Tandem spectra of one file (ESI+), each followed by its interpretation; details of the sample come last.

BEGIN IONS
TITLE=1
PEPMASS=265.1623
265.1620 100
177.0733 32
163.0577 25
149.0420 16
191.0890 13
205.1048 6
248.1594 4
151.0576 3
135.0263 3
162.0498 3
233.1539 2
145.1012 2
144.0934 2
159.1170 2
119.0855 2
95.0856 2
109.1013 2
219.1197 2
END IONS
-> Best ion formula, uncertain: C16H25OS+. (p = 0.89). RT 609 s.
Annotated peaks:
265.1620 = C16H25OS+ (precursor)
248.1594 = C16H24S+•
219.1197 = C14H19S+
205.1048 = C13H17S+
191.0890 = C12H15S+
177.0733 = C11H13S+
163.0577 = C10H11S+
159.1170 = C12H15+
151.0576 = C9H11S+
149.0420 = C9H9S+
145.1012 = C11H13+
135.0263 = C8H7S+
119.0855 = C9H11+
109.1013 = C8H13+
95.0856 = C7H11+

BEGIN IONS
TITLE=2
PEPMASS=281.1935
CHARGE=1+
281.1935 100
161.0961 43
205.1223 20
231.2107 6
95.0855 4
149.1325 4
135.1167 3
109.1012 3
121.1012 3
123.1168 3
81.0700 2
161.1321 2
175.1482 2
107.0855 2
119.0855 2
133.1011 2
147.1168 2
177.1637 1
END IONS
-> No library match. No confident formula. Fragments with one fitting formula: 161.1321 C12H17+, 149.1325 C11H17+, 135.1167 C10H15+, 123.1168 C9H15+, 121.1012 C9H13+, 109.1012 C8H13+, 95.0855 C7H11+, 81.0700 C6H9+. RT 609 s.

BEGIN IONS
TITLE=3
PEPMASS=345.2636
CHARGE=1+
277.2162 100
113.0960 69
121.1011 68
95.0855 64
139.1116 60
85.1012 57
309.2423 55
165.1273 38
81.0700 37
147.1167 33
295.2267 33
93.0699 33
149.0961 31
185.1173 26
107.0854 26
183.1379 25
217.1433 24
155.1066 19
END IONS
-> A weak lead: FA 18:1;O3 methyl ester, C19H36O5, [M+H]+. (p = 0.54). RT 609 s.
Annotated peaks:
309.2423 = C19H33O3+
295.2267 = C18H31O3+
277.2162 = C18H29O2+
217.1433 = C11H21O4+
185.1173 = C10H17O3+
183.1379 = C11H19O2+
165.1273 = C11H17O+
155.1066 = C9H15O2+
149.0961 = C10H13O+
147.1167 = C11H15+
139.1116 = C9H15O+
121.1011 = C9H13+
113.0960 = C7H13O+
107.0854 = C8H11+
95.0855 = C7H11+
93.0699 = C7H9+
85.1012 = C6H13+
81.0700 = C6H9+

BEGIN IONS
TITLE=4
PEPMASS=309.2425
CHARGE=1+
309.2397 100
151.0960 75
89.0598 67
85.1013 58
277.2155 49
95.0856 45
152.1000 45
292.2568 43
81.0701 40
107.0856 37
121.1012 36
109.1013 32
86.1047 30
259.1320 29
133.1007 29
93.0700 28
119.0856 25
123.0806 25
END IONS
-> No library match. No confident formula. Precursor loses CH4O to 277.2155. Fragments with one fitting formula: 123.0806 C8H11O+, 121.1012 C9H13+, 119.0856 C9H11+, 109.1013 C8H13+, 107.0856 C8H11+, 95.0856 C7H11+, 93.0700 C7H9+, 89.0598 C4H9O2+, 85.1013 C6H13+, 81.0701 C6H9+. RT 611 s.

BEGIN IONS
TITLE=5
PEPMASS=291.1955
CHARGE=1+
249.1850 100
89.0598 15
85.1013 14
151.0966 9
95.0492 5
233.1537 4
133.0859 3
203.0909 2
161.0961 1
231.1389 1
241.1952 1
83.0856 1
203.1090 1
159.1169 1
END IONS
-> C18H27O3+; most likely C18H26O3 as [M+H]+. No structure assigned. (p = 0.84). RT 613 s.
Annotated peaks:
249.1850 = C16H25O2+
95.0492 = C6H7O+
85.1013 = C6H13+

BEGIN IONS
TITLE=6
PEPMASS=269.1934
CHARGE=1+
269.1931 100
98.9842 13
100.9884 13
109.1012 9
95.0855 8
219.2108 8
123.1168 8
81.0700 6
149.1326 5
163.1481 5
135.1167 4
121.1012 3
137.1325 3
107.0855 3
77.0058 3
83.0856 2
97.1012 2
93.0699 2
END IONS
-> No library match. No confident formula. Fragments with one fitting formula: 163.1481 C12H19+, 149.1326 C11H17+, 137.1325 C10H17+, 135.1167 C10H15+, 123.1168 C9H15+, 121.1012 C9H13+, 109.1012 C8H13+, 107.0855 C8H11+, 97.1012 C7H13+, 95.0855 C7H11+, 93.0699 C7H9+, 83.0856 C6H11+, 81.0700 C6H9+. RT 616 s.

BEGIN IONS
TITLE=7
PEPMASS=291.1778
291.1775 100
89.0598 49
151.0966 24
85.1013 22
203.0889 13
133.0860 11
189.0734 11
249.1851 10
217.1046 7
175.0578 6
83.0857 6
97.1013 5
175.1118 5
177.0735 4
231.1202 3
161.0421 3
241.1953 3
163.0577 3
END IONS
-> Best ion formula, uncertain: C18H27OS+. This scan alone may not settle the call. RT 618 s.

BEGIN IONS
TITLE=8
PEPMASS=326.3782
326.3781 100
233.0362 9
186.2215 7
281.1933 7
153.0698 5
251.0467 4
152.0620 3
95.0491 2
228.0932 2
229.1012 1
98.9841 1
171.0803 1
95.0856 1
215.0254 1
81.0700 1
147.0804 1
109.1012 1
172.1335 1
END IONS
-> Ion formula C22H48N+; adduct and structure open. RT 618 s.

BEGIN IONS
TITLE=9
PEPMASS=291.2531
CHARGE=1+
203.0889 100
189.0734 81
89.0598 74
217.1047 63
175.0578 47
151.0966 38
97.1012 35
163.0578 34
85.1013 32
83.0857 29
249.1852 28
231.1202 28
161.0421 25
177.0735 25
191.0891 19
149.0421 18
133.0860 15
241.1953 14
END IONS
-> C16H35O4+; most likely C16H34O4 as [M+H]+. No structure assigned. RT 619 s.

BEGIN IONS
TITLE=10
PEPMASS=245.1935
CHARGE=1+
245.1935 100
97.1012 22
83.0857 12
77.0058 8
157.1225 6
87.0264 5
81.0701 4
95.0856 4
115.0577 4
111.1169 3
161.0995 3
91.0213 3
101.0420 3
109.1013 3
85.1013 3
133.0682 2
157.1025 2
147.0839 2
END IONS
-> C14H29OS+; most likely C14H28OS as [M+H]+. No structure assigned. (p = 0.90). RT 620 s.
Annotated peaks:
245.1935 = C14H29OS+ (precursor)
161.0995 = C8H17OS+
147.0839 = C7H15OS+
133.0682 = C6H13OS+
115.0577 = C6H11S+
111.1169 = C8H15+
109.1013 = C8H13+
101.0420 = C5H9S+
97.1012 = C7H13+
95.0856 = C7H11+
91.0213 = C3H7OS+
87.0264 = C4H7S+
85.1013 = C6H13+
83.0857 = C6H11+
81.0701 = C6H9+
77.0058 = C2H5OS+

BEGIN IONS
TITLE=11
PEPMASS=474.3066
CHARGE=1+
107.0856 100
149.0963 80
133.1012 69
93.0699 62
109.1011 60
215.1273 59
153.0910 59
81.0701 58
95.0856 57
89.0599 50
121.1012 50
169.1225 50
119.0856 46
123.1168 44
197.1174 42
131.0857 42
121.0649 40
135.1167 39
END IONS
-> Best ion formula, uncertain: C24H44NO8+. (p = 0.84). RT 622 s.
Annotated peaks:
215.1273 = C11H19O4+
197.1174 = C11H17O3+
169.1225 = C10H17O2+
153.0910 = C9H13O2+
149.0963 = C10H13O+
135.1167 = C10H15+
133.1012 = C10H13+
131.0857 = C10H11+
123.1168 = C9H15+
121.1012 = C9H13+
121.0649 = C8H9O+
119.0856 = C9H11+
109.1011 = C8H13+
107.0856 = C8H11+
95.0856 = C7H11+
93.0699 = C7H9+
89.0599 = C4H9O2+
81.0701 = C6H9+

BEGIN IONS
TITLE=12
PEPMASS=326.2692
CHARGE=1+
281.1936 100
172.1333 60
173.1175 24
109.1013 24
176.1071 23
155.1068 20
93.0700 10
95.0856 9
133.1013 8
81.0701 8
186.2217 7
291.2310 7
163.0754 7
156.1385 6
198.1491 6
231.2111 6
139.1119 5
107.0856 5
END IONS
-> Best ion formula, uncertain: C19H36NO3+. (p = 0.84). RT 623 s.
Annotated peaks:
231.2111 = C17H27+
198.1491 = C11H20NO2+
186.2217 = C12H28N+
176.1071 = C11H14NO+
173.1175 = C9H17O3+
172.1333 = C9H18NO2+
163.0754 = C10H11O2+
156.1385 = C9H18NO+
155.1068 = C9H15O2+
139.1119 = C9H15O+
133.1013 = C10H13+
109.1013 = C8H13+
107.0856 = C8H11+
95.0856 = C7H11+
93.0700 = C7H9+
81.0701 = C6H9+

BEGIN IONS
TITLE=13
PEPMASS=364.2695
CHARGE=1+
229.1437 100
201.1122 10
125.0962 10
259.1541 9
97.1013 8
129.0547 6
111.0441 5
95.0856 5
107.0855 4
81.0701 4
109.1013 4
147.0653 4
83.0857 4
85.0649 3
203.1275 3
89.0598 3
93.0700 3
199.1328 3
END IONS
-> C18H38NO6+; most likely C18H34O6 as [M+NH4]+. No structure assigned. RT 623 s.

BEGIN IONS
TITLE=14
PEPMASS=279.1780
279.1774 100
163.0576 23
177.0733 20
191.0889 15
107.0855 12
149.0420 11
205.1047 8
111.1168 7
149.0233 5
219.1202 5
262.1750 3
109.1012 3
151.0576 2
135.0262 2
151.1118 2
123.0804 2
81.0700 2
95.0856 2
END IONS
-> Best ion formula, uncertain: C17H27OS+. (p = 0.81). RT 624 s.
Annotated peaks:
279.1774 = C17H27OS+ (precursor)
262.1750 = C17H26S+•
219.1202 = C14H19S+
205.1047 = C13H17S+
191.0889 = C12H15S+
177.0733 = C11H13S+
163.0576 = C10H11S+
151.1118 = C10H15O+
151.0576 = C9H11S+
149.0420 = C9H9S+
135.0262 = C8H7S+
123.0804 = C8H11O+
111.1168 = C8H15+
109.1012 = C8H13+
107.0855 = C8H11+
95.0856 = C7H11+
81.0700 = C6H9+

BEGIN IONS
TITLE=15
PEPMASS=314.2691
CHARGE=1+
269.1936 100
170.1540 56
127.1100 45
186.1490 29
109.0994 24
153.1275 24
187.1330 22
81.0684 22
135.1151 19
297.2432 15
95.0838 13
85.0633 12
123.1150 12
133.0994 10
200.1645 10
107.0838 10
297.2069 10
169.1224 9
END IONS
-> Best ion formula, uncertain: C18H36NO3+. This spectrum alone may not be enough to confirm it. RT 625 s.

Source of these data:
Source given for the study: environmental samples
Acquired on: Q Exactive
Study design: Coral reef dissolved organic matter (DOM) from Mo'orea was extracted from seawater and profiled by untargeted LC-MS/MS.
Setting: coral reef, Mo'orea
Method: Q Exactive LC-MS/MS, PPL extract
Material: seawater DOM (PPL extract)
Project: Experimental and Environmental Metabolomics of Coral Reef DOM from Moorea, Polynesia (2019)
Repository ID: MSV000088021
